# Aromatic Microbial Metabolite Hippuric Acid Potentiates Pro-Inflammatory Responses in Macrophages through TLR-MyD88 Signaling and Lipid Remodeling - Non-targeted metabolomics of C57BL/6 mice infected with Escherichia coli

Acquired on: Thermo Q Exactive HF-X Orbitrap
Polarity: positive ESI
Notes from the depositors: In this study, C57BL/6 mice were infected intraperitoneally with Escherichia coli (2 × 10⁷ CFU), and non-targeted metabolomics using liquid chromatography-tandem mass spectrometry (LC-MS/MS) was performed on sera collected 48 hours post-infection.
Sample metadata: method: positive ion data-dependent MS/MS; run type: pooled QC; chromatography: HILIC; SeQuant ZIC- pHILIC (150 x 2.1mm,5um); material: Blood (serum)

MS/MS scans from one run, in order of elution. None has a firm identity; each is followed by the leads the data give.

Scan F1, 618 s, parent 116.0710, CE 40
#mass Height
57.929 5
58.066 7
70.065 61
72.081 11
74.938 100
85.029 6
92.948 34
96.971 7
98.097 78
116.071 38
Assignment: The ion is C5H10NO2+. The spectrum may be mixed.

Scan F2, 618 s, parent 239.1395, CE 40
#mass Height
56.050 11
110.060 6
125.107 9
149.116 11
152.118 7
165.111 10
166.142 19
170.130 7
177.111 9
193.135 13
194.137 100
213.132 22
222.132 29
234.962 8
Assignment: The ion is C12H19N2O3+. Another ion of the same compound would help confirm this. Some main peaks are unassigned, so the spectrum may be mixed.

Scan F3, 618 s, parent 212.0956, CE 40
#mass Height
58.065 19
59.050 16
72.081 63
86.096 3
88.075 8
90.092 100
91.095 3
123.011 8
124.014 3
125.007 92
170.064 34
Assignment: C7H18NO4S+; most likely C7H17NO4S as [M+H]+. No structure assigned. Class: Organic sulfonic acids and derivatives. (p = 0.74).
Structure candidates for C7H17NO4S [M+H]+, most likely first: C[N+](C)(CCO)CCCS(=O)(=O)[O-]: 0.36; CCN(CCO)CCCS(=O)(=O)O (in silico): 0.04; other: 0.60
Annotated peaks: 123.011: C3H7O3S+ (loss of C4H11NO); 90.092: C4H12NO+ (loss of C3H6O3S); 88.075: C4H10NO+ (loss of C3H8O3S); 72.081: C4H10N+ (loss of C3H8O4S); 59.050: C3H7O+ (loss of C4H11NO3S); 58.065: C3H8N+ (loss of C4H10O4S)

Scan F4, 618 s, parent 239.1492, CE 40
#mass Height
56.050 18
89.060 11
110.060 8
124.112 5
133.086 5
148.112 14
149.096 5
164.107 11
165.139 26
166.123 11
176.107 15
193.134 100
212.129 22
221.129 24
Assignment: By mass alone: 166.123 C10H16NO+, 165.139 C10H17N2+, 164.107 C10H14NO+, 124.112 C8H14N+, 110.060 C6H8NO+, 89.060 C4H9O2+, 56.050 C3H6N+. No confident formula. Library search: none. The spectrum may be mixed.

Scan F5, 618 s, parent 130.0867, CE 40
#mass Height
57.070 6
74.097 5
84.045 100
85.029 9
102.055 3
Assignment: C6H12NO2+; most likely C6H11NO2 as [M+H]+. No structure assigned. Class: Carboxylic acids and derivatives. (p = 0.89) The spectrum may be mixed.
Structure candidates for C6H11NO2 [M+H]+, most likely first: Pipecolic acid, O=C(O)C1CCCCN1: 0.38; other: 0.62
Annotated peaks: 85.029: C4H5O2+ (loss of C2H7N); 84.045: C4H6NO+ (loss of C2H6O); 74.097: C4H12N+ (loss of C2O2); 57.070: C4H9+ (loss of C2H3NO2)

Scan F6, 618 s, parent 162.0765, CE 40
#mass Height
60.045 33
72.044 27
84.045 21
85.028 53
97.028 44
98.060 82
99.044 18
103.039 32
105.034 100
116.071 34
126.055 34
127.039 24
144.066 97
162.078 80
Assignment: Neutral losses: H2O to 144.066, 2 H2O to 126.055, CH2O2 to 116.071, CH2O2 + H2O to 98.060. By mass alone: 144.066 C6H10NO3+, 116.071 C5H10NO2+, 103.039 C4H7O3+, 99.044 C5H7O2+, 98.060 C5H8NO+, 85.028 C4H5O2+, 84.045 C4H6NO+, 72.044 C3H6NO+, 60.045 C2H6NO+. Possible markers: 84.045 (glutamate or glutamine fragment). No confident formula. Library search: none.

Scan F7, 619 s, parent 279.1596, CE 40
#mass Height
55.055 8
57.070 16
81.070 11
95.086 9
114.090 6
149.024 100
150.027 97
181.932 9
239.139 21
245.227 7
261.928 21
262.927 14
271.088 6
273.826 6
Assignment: C16H23O4+; most likely C16H22O4 as [M+H]+. No structure assigned. Some main peaks are unassigned, so the spectrum may be mixed.

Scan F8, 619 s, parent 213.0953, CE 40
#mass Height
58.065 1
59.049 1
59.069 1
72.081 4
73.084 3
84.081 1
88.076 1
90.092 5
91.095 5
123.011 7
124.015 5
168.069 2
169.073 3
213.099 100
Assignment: By mass alone: 90.092 C4H12NO+, 88.076 C4H10NO+, 59.049 C3H7O+, 58.065 C3H8N+. No confident formula. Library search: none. The spectrum may be mixed.

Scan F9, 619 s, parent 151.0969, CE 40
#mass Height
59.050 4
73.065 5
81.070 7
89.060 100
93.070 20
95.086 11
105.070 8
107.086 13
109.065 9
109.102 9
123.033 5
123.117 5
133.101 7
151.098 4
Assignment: [M+H]+ of C6H14O4; a weak lead is Triethylene glycol, OCCOCCOCCO or something close to it. Class: Organooxygen compounds. (p = 0.52).
Structure candidates for C6H14O4 [M+H]+, most likely first: Triethylene glycol, OCCOCCOCCO: 0.46; other: 0.54
Annotated peaks: 151.098: C6H15O4+ (precursor); 89.060: C4H9O2+ (loss of C2H6O2); 73.065: C4H9O+ (loss of C2H6O3); 59.050: C3H7O+ (loss of C3H8O3)

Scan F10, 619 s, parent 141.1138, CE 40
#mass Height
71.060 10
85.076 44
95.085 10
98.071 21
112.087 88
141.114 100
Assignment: [M+H]+ of C6H12N4; probably Methenamine, C1N2CN3CN1CN(C2)C3 or a near isomer. Class: Diazinanes. (p = 0.80).
Structure candidates for C6H12N4 [M+H]+, most likely first: Methenamine, C1N2CN3CN1CN(C2)C3: 0.37; 1,3,5,7-tetrazatricyclo[5.1.1.13,5]decane, C1N2CN1CN1CN(C1)C2: 0.09; 1,2,3,4,5,6,7,8-octahydropyrazino[2,3-b]pyrazine, C1CNC2=C(N1)NCCN2: 0.03; other: 0.51
Annotated peaks: 141.114: C6H13N4+ (precursor); 112.087: C5H10N3+ (loss of CH3N); 98.071: C4H8N3+ (loss of C2H5N); 85.076: C4H9N2+ (loss of C2H4N2); 71.060: C3H7N2+ (loss of C3H6N2)

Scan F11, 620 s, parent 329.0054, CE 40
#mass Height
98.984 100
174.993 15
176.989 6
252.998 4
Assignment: Tentative composition C9H19Cl3O4P+. The selected precursor is its M+2 isotope peak. (p = 0.78)

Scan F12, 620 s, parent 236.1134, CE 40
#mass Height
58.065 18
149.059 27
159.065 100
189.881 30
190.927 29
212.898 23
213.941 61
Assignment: Tentatively triacetin, CC(=O)OCC(COC(C)=O)OC(C)=O (C9H14O6, [M+NH4]+).

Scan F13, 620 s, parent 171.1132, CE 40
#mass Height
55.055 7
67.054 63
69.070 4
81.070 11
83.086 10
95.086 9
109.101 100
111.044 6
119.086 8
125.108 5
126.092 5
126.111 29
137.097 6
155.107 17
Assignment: The ion is C8H15N2O2+.

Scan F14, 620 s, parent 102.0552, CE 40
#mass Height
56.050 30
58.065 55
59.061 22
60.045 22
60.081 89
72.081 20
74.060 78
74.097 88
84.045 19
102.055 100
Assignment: C4H8NO2+; most likely C4H7NO2 as [M+H]+. No structure assigned. The spectrum may be mixed.

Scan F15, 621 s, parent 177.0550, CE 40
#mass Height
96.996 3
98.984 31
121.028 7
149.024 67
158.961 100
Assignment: Probably not a sample metabolite as such: calcium adduct ion, CaC4H13N2O3+. (p = 0.64) The spectrum may be mixed.

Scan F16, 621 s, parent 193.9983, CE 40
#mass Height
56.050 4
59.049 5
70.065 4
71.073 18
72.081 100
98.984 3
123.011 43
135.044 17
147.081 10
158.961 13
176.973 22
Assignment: CH10NO6P2+; most likely CH6O6P2 as [M+NH4]+. No structure assigned. The spectrum may be mixed.

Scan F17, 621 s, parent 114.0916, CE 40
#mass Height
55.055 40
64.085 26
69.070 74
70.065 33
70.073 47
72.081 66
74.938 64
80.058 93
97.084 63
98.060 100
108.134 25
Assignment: C6H12NO+; most likely C6H11NO as [M+H]+. No structure assigned. Some main peaks are unassigned, so the spectrum may be mixed.

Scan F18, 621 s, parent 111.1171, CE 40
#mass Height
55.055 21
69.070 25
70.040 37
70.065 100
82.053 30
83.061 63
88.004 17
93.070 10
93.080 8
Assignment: By mass alone: 69.070 C5H9+, 55.055 C4H7+. No confident formula. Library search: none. The spectrum may be mixed.

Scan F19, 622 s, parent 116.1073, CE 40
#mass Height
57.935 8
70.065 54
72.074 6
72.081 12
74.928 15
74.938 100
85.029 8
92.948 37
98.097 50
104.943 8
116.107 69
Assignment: The ion is C6H14NO+. The spectrum may be mixed.

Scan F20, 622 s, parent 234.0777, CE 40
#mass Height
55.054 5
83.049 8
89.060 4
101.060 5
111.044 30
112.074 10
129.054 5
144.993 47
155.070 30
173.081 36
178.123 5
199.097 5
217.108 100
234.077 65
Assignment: Tentative composition C7H17NNaO4S+. The spectrum may be mixed.

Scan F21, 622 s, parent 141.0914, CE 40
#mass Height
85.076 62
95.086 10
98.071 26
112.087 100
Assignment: C8H13O2+; most likely C8H12O2 as [M+H]+. No structure assigned. The spectrum may be mixed.

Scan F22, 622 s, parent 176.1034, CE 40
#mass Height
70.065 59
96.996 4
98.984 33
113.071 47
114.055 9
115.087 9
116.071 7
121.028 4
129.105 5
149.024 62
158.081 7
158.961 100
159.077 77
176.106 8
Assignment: Likely Citrulline, NC(=O)NCCCC(N)C(=O)O (C6H13N3O3, [M+H]+). Some main peaks are unassigned, so the spectrum may be mixed.

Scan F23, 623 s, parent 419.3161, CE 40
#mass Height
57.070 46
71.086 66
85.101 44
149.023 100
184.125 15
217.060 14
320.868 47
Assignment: C26H43O4+; most likely C26H42O4 as [M+H]+. No structure assigned. Class: Benzene and substituted derivatives. (p = 0.95).
Structure candidates for C26H42O4 [M+H]+, most likely first: Diisononyl phthalate, CC(C)CCCCCCOC(=O)c1ccccc1C(=O)OCCCCCCC(C)C: 0.30; Bis(3,5,5-trimethylhexyl) phthalate, CC(CCOC(=O)c1ccccc1C(=O)OCCC(C)CC(C)(C)C)CC(C)(C)C: 0.05; bis(2,4-dimethylheptyl) benzene-1,2-dicarboxylate, CCCC(C)CC(C)COC(=O)c1ccccc1C(=O)OCC(C)CC(C)CCC: 0.03; other: 0.62
Annotated peaks: 184.125: C14H16+•; 149.023: C8H5O3+; 85.101: C6H13+; 71.086: C5H11+; 57.070: C4H9+

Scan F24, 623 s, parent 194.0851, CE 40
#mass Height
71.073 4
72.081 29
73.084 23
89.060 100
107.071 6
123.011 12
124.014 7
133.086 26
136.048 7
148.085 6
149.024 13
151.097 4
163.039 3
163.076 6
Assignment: Tentative composition C7H16NO3S+. (p = 0.73).
Annotated peaks: 133.086: C6H13O3+ (loss of CH3NS); 123.011: C3H7O3S+ (loss of C4H9N); 107.071: C4H11O3+ (loss of C3H5NS); 89.060: C4H9O2+ (loss of C3H7NOS); 72.081: C4H10N+ (loss of C3H6O3S)

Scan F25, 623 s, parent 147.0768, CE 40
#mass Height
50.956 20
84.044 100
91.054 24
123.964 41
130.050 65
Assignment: Likely Glutamine, NC(=O)CCC(N)C(=O)O (C5H10N2O3, [M+H]+). (p = 0.77).
Structure candidates for C5H10N2O3 [M+H]+, most likely first: Glutamine, NC(=O)CCC(N)C(=O)O: 0.77; other: 0.23
Annotated peaks: 130.050: C5H8NO3+ (loss of NH3); 84.044: C4H6NO+ (loss of CH5NO2)

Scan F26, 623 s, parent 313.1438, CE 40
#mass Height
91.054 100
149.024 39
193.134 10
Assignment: [M+H]+ of C19H20O4; probably Benzyl butyl phthalate, CCCCOC(=O)c1ccccc1C(=O)OCc1ccccc1 or a near isomer. Class: Benzene and substituted derivatives. (p = 0.86).
Structure candidates for C19H20O4 [M+H]+, most likely first: Benzyl butyl phthalate, CCCCOC(=O)c1ccccc1C(=O)OCc1ccccc1: 0.86; other: 0.14
Annotated peaks: 149.024: C8H5O3+ (loss of C11H16O); 91.054: C7H7+

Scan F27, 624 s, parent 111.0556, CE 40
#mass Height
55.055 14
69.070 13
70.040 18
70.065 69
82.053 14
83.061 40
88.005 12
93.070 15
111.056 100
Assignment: C5H7N2O+; most likely C5H6N2O as [M+H]+. No structure assigned. The spectrum may be mixed.

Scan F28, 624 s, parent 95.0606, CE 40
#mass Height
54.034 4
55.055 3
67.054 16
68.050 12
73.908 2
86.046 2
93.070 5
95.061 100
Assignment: C5H7N2+; most likely C5H6N2 as [M+H]+. No structure assigned. The spectrum may be mixed.

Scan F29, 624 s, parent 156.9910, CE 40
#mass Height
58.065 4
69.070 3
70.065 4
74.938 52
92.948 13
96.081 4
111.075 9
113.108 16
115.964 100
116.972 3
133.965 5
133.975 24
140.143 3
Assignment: Reads as inorganic or metal-containing ion. (p = 0.80)
